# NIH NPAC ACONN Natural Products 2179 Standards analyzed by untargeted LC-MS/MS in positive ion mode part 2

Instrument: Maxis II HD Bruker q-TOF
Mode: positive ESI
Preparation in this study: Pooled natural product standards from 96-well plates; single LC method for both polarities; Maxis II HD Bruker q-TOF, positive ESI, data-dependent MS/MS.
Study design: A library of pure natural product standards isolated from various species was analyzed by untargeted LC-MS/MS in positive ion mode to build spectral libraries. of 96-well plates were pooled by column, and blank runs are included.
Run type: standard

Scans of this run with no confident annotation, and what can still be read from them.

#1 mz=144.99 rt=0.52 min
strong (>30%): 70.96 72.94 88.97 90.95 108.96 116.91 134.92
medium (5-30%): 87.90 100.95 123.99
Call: Reads as inorganic or metal-containing ion.

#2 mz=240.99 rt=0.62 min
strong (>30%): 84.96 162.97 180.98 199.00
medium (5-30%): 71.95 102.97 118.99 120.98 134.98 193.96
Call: Reads as inorganic or metal-containing ion.

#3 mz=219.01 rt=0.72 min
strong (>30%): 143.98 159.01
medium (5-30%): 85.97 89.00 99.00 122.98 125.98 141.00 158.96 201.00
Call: Reads as inorganic or metal-containing ion. This scan alone may not settle the call.

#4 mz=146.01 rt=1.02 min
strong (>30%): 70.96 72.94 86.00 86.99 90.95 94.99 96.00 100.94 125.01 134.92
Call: Reads as inorganic or metal-containing ion. This scan alone may not settle the call.

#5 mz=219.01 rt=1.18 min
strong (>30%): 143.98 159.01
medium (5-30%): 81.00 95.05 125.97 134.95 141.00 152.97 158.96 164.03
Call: Reads as inorganic or metal-containing ion. This scan alone may not settle the call.

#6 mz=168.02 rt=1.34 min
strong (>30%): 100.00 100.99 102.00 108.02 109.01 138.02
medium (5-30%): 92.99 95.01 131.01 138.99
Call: Likely magnesium adduct ion: MgC5H8N2OS+.

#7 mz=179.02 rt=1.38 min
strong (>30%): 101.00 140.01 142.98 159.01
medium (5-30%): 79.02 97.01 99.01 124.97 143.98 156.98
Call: Ion formula probably C4H12NaO2S2+. This scan alone may not settle the call.

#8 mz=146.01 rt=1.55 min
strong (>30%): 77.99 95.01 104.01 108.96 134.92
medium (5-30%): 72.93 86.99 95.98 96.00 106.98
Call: Reads as inorganic or metal-containing ion. This scan alone may not settle the call.

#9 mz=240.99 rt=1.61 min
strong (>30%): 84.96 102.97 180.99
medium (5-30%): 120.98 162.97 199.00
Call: Reads as inorganic or metal-containing ion.

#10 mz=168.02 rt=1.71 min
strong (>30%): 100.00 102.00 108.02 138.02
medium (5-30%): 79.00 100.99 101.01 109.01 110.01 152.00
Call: Likely magnesium adduct ion: MgC5H8N2OS+.

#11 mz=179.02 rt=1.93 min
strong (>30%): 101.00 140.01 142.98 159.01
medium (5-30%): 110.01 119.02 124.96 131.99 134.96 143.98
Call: Ion formula probably C4H12NaO2S2+. This ion alone may not settle the call.

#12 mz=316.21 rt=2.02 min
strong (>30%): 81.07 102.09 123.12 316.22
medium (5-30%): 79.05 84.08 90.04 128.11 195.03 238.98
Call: C16H30NO5+; most likely C16H29NO5 as [M+H]+. No structure assigned. This scan alone may not settle the call.
Possible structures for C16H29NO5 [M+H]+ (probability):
COC(=O)CCC(=O)OCCN1C(C)(C)CC(O)CC1(C)C 0.09
CC1(C)CC(OC(=O)CCCC(=O)O)CC(C)(C)N1CCO (in silico) 0.03
other 0.88

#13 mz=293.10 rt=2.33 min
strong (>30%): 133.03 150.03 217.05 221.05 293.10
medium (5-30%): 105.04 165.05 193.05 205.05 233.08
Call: Ion formula probably C15H17O6+.
Possible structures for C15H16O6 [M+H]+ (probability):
Grandmarin, COc1cc2c(c3oc(=O)ccc13)C(O)C(O)C(C)(C)O2 0.22
CC(C)=C(O)Cc1c(O)cc2oc(CO)cc(=O)c2c1O 0.03
other 0.75

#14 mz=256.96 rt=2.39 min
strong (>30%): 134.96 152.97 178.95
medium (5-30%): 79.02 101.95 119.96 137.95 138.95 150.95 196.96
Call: Reads as inorganic or metal-containing ion.

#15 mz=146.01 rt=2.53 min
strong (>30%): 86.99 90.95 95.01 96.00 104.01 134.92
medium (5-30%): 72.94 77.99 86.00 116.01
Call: Reads as inorganic or metal-containing ion. This scan alone may not settle the call.

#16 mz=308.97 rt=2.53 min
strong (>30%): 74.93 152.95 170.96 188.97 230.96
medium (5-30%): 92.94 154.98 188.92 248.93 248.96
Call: Reads as inorganic or metal-containing ion.

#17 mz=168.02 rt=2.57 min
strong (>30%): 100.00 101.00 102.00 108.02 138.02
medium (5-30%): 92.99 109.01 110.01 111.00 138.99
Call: Likely magnesium adduct ion: MgC5H8N2OS+.

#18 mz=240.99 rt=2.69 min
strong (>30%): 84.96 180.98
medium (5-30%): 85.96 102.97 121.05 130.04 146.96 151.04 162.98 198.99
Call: Reads as inorganic or metal-containing ion.

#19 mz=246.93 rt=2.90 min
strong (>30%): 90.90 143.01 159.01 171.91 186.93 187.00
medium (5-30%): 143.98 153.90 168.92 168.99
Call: Reads as inorganic or metal-containing ion. This scan alone may not settle the call.

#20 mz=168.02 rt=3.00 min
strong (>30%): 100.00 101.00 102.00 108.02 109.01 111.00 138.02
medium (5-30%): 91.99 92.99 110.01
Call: Likely magnesium adduct ion: MgC5H8N2OS+.

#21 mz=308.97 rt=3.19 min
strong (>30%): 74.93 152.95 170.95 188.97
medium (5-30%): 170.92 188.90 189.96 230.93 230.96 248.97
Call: Reads as inorganic or metal-containing ion.

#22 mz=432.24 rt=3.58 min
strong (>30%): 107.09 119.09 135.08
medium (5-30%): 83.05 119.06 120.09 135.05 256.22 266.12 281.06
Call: Ion formula probably C24H34NO6+.

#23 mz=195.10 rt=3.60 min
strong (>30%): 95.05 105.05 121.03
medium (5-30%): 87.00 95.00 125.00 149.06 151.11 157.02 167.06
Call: The ion is C11H15O3+.

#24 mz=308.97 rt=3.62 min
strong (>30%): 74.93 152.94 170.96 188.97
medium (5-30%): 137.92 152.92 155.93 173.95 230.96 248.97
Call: Reads as inorganic or metal-containing ion.

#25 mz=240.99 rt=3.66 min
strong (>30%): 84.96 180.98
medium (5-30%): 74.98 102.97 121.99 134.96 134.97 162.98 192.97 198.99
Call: Reads as inorganic or metal-containing ion. This scan alone may not settle the call.

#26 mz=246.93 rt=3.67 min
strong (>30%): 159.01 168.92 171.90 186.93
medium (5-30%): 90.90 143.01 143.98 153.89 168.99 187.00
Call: Reads as inorganic or metal-containing ion.

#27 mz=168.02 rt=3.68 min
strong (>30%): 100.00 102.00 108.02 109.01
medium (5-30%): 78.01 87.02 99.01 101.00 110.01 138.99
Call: Likely magnesium adduct ion: MgC5H8N2OS+.

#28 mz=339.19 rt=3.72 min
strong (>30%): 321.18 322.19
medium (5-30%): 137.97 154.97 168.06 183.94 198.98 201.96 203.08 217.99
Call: Ion formula probably C20H28NaO3+. This scan alone may not settle the call.

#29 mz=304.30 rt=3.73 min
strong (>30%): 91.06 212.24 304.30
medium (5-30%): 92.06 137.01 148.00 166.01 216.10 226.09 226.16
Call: The ion is C21H38N+. Likely class: Benzene and substituted derivatives. This scan alone may not settle the call.

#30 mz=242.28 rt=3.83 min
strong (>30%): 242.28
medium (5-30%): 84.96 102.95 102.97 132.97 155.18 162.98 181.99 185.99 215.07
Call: Ion formula probably C16H36N+.
